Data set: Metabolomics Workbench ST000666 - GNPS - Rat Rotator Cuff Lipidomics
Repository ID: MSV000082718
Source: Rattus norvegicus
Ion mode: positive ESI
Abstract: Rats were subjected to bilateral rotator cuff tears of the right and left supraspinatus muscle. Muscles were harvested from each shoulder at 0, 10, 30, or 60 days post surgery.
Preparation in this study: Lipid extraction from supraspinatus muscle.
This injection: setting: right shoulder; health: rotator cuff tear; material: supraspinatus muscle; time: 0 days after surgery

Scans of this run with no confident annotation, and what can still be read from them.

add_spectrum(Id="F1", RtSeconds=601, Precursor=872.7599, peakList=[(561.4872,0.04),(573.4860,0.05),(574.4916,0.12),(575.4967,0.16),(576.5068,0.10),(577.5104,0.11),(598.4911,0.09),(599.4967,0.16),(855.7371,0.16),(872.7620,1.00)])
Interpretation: Composition C55H100NO6+; not identified further. The selected precursor is its M+2 isotope peak.

add_spectrum(Id="F2", RtSeconds=632, Precursor=929.7676, peakList=[(341.3034,0.10,"C21H41O3+"),(579.5334,1.00,"C37H71O4+"),(599.5033,0.55),(601.5190,0.66),(603.5341,0.75),(607.5555,0.08),(627.5338,0.39),(883.7769,0.19),(900.8016,0.83),(912.8016,0.11)])
Interpretation: A weak lead: PE 48:2, C53H102NO8P, [M+NH4]+. Confidence 0.59.

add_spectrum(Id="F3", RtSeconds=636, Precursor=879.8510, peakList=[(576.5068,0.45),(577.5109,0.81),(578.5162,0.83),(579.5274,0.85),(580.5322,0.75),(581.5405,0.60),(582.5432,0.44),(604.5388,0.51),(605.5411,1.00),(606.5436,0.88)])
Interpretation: Ion formula probably C56H112NO5+. The selected precursor is its M+1 isotope peak.

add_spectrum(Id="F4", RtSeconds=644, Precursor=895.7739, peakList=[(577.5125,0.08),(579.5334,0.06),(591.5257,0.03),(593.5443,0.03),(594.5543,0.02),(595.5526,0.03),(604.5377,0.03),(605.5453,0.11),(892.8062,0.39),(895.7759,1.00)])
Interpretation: Composition C56H104NaO6+; not identified further. A better scan would help confirm this.

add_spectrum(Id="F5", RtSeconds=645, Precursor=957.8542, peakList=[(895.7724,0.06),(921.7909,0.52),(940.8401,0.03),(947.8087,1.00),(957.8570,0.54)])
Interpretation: Ion formula probably C60H113N2O6+. Another ion of the same compound would help confirm this. Much of the strong signal is not assigned to this ion.

add_spectrum(Id="F6", RtSeconds=656, Precursor=730.5683, peakList=[(195.0359,0.06),(310.9975,0.03),(329.0097,0.05),(339.2896,0.30,"C21H39O3+"),(371.0546,0.26),(392.2921,0.13,"C20H43NO4P+"),(565.5539,1.00,"C37H73O3+ loss of C4H8NO4P"),(730.5740,0.43,"precursor")])
Interpretation: Ion formula probably C41H81NO7P+. Class: Glycerophospholipids. Confidence 0.64.

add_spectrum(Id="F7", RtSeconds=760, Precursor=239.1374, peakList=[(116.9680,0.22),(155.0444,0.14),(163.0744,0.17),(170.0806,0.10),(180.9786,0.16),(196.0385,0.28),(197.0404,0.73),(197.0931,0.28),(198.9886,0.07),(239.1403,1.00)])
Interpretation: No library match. No confident formula. Fragments with one fitting formula: 155.0444 C6H7N2O3+.

add_spectrum(Id="F8", RtSeconds=784, Precursor=139.1221, peakList=[(56.0523,0.07),(56.9680,0.10),(80.0548,0.01),(90.9138,0.01),(97.0767,0.29,"C5H9N2+ loss of C3H6"),(139.1227,1.00,"precursor")])
Interpretation: Likely formula C8H14N2 ([M+H]+, ion C8H15N2+). Class: Azoles. Confidence 0.75.
